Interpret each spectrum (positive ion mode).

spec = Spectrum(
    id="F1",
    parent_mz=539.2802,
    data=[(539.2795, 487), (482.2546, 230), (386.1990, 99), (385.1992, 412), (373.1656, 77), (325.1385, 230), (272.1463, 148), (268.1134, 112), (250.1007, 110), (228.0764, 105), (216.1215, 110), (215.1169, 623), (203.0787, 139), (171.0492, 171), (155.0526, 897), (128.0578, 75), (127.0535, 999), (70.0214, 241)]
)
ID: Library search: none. No confident formula. Low-mass fragments fit 127.0535 C10H7+. RT 72 s.

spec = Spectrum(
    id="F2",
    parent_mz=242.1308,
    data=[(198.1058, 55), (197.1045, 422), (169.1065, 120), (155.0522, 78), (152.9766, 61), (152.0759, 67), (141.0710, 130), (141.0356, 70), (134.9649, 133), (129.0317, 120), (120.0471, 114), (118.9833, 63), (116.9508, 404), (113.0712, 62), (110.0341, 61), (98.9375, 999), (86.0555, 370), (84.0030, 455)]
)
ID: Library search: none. No confident formula. Low-mass fragments fit 113.0712 C5H9N2O+, 110.0341 C4H4N3O+. RT 65 s.

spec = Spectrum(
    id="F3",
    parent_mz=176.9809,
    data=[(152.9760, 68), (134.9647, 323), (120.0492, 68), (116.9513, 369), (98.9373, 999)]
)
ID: Reads as inorganic or metal-containing ion. Confidence 0.80. RT 107 s.

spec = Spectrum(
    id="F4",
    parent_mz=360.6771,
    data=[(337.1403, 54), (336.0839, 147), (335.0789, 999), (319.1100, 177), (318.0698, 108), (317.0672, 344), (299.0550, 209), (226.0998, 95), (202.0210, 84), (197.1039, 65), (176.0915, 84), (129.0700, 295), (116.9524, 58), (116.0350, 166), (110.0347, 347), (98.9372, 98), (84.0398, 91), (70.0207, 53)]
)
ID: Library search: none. No confident formula. Low-mass fragments fit 129.0700 C10H9+, 116.0350 C4H6NO3+, 110.0347 C4H4N3O+. RT 89 s.

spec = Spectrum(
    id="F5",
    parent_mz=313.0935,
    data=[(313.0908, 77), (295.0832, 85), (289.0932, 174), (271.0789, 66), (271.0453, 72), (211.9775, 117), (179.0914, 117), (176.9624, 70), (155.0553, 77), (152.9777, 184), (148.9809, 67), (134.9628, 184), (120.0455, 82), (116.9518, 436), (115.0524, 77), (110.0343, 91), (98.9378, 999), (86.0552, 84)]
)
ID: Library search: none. No confident formula. Low-mass fragments fit 110.0343 C4H4N3O+. RT 98 s.

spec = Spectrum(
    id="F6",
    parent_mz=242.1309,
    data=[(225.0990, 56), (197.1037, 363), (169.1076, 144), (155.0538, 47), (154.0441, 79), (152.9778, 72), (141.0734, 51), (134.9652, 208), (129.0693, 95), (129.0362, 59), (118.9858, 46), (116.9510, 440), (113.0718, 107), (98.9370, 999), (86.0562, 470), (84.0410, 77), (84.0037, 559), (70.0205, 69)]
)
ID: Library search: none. No confident formula. RT 66 s.

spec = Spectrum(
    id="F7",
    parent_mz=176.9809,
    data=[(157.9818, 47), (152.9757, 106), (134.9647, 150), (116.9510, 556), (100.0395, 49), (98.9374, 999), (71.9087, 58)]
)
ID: Reads as inorganic or metal-containing ion. Confidence 0.80. RT 109 s.

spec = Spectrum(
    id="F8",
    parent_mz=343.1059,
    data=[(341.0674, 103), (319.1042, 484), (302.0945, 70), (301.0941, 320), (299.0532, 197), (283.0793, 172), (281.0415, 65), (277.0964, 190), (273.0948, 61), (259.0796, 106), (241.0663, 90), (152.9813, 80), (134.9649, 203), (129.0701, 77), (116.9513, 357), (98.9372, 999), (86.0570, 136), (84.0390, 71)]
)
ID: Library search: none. No confident formula. Mass differences fit C2H2O to 301.0941. Low-mass fragments fit 129.0701 C10H9+. RT 120 s.

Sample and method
Organism: Paenibacillus
MS platform: impact HD
Preparation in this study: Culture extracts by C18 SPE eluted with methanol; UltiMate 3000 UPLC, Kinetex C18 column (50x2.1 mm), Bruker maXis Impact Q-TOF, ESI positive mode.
Medium: BHI
Material: bacterial culture extract
Time: 96 h
Data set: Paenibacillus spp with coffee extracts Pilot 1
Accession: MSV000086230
